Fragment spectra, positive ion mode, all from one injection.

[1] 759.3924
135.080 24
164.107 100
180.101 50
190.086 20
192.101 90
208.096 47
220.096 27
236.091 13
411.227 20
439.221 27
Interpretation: By mass alone: 164.107 C10H14NO+, 135.080 C9H11O+. RT = 334 s

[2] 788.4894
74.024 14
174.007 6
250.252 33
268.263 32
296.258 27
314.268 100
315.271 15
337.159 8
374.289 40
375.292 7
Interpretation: By mass alone: 74.024 C2H4NO2+. RT = 335 s

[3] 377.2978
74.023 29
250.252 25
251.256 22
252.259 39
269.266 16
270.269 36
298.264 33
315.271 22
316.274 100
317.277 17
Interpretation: By mass alone: 74.023 C2H4NO2+. RT = 336 s

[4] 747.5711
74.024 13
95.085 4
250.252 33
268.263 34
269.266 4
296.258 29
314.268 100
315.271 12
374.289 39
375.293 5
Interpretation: By mass alone: 74.024 C2H4NO2+. Candidate ion formulas, none certain: C40H79N2O10+ (score 0.48, explains 82%). RT = 336 s

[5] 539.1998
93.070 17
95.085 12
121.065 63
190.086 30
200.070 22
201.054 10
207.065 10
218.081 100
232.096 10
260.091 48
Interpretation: By mass alone: 121.065 C8H9O+, 95.085 C7H11+, 93.070 C7H9+. RT = 336 s

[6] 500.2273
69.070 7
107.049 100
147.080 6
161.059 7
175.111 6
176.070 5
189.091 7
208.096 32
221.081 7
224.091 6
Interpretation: Candidate ion formulas, none certain: C27H34NO8+ (score 0.80, explains 93%). If C27H34NO8+: fragment formulas: 224.091 C11H14NO4+, 221.081 C12H13O4+, 208.096 C11H14NO3+, 189.091 C12H13O2+, 176.070 C10H10NO2+, 175.111 C12H15O+, 161.059 C10H9O2+, 147.080 C10H11O+, 107.049 C7H7O+, 69.070 C5H9+. RT = 338 s

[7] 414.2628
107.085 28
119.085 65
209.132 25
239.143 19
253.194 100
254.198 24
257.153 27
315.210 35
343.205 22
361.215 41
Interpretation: C25H36NO4+; most likely C25H32O4 as [M+NH4]+. No structure assigned. RT = 339 s.
Assigned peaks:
- m/z 107.085 C8H11+
- m/z 119.085 C9H11+
- m/z 209.132 C16H17+
- m/z 239.143 C17H19O+
- m/z 253.194 C19H25+
- m/z 257.153 C17H21O2+
- m/z 315.210 C24H27+
- m/z 343.205 C25H27O+
- m/z 361.215 C25H29O2+

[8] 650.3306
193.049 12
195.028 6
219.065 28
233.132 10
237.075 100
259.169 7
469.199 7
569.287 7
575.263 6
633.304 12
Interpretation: Mass differences fit NH3 to 633.304. Candidate ion formulas, none certain: C37H48NO9+ (score 0.79, explains 92%). If right, neutral C37H44O9, [M+NH4]+. If C37H48NO9+: main product ions: 633.304 C37H45O9+, 575.263 C34H39O8+, 569.287 C36H41O6+, 259.169 C17H23O2+, 237.075 C12H13O5+, 233.132 C18H17+, 219.065 C12H11O4+, 195.028 C9H7O5+, 193.049 C10H9O4+. RT = 340 s

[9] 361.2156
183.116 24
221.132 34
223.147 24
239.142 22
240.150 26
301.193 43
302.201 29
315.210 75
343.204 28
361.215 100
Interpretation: Ion formula probably C25H29O2+. RT = 340 s.
Assigned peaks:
- m/z 183.116 C14H15+
- m/z 221.132 C17H17+
- m/z 223.147 C17H19+
- m/z 239.142 C17H19O+
- m/z 240.150 C17H20O+•
- m/z 315.210 C24H27+
- m/z 343.204 C25H27O+
- m/z 361.215 C25H29O2+ precursor

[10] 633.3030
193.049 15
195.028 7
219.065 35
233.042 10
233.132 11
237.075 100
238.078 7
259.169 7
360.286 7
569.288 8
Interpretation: Candidate ion formulas, none certain: C29H49N2O11S+ (score 0.11, explains 100%). RT = 342 s

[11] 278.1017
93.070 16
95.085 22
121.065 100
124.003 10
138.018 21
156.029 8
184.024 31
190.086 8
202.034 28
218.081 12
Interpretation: Likely MCA17-1, CC=CC=CC=CC(O)=C1C(=O)NC(CC(=O)O)C1=O (C14H15NO5, [M+H]+). RT = 343 s.
Ranked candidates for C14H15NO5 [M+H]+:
- MCA17-1, CC=CC=CC=CC(O)=C1C(=O)NC(CC(=O)O)C1=O 0.74
- other 0.26
Assigned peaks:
- m/z 93.070 C7H9+
- m/z 95.085 C7H11+
- m/z 121.065 C8H9O+
- m/z 138.018 C6H4NO3+
- m/z 156.029 C6H6NO4+
- m/z 184.024 C7H6NO5+
- m/z 190.086 C11H12NO2+
- m/z 218.081 C12H12NO3+

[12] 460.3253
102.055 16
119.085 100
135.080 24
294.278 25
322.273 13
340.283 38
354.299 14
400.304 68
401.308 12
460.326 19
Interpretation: Ion formula probably C24H46NO7+. RT = 344 s.
Assigned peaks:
- m/z 119.085 C9H11+
- m/z 135.080 C9H11O+
- m/z 294.278 C19H36NO+
- m/z 322.273 C20H36NO2+
- m/z 340.283 C20H38NO3+
- m/z 354.299 C21H40NO3+
- m/z 400.304 C22H42NO5+
- m/z 460.326 C24H46NO7+ precursor

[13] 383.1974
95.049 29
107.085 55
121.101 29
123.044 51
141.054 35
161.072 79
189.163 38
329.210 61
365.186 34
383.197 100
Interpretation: C21H32ClO4+; most likely C21H31ClO4 as [M+H]+. No structure assigned. Class: Prenol lipids. RT = 344 s.
Assigned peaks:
- m/z 95.049 C6H7O+
- m/z 107.085 C8H11+
- m/z 121.101 C9H13+
- m/z 123.044 C7H7O2+
- m/z 141.054 C7H9O3+
- m/z 161.072 C8H14ClO+
- m/z 189.163 C14H21+
- m/z 329.210 C21H29O3+
- m/z 365.186 C21H30ClO3+
- m/z 383.197 C21H32ClO4+ precursor

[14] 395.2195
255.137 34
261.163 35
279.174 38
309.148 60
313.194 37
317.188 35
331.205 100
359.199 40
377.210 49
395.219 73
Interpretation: C25H31O4+; most likely C25H30O4 as [M+H]+. No structure assigned. RT = 348 s.
Ranked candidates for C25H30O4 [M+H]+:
- Curvulaide A, CC(=O)Cc1c(C)cc2c(c1C=C(C)C=C(C)C=CC(=O)O)C(C)C(=O)C(C)C2 0.12
- other 0.88
Assigned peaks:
- m/z 255.137 C17H19O2+
- m/z 261.163 C20H21+
- m/z 279.174 C20H23O+
- m/z 309.148 C20H21O3+
- m/z 313.194 C24H25+
- m/z 317.188 C23H25O+
- m/z 331.205 C24H27O+
- m/z 359.199 C25H27O2+
- m/z 377.210 C25H29O3+
- m/z 395.219 C25H31O4+ precursor

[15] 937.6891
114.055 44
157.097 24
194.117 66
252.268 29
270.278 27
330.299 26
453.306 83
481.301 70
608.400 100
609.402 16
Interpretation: By mass alone: 157.097 C7H13N2O2+, 114.055 C5H8NO2+. RT = 348 s

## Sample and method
Species: Alternaria
Acquired on: Q Exactive
Material: fungal culture extract
Extract: ethyl acetate
Time: 3 weeks
Method: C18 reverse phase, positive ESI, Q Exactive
Project: Chemical and Genetic Fungal Diversity
